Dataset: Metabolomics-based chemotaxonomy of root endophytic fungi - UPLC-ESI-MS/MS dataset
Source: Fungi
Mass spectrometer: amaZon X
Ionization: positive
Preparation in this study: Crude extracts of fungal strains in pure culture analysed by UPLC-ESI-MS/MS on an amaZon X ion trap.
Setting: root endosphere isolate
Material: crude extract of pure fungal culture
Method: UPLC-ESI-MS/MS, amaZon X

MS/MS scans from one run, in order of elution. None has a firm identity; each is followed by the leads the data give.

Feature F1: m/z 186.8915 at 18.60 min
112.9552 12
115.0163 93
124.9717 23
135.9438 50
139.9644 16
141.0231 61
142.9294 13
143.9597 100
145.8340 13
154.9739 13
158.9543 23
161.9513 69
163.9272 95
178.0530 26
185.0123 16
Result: Likely inorganic or metal-containing ion. (p = 0.65)

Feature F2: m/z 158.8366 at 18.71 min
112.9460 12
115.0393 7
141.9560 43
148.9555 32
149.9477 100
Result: Likely inorganic or metal-containing ion. (p = 0.65)

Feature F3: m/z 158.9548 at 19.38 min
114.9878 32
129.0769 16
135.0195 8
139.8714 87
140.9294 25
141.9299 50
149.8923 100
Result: Likely inorganic or metal-containing ion. (p = 0.65)
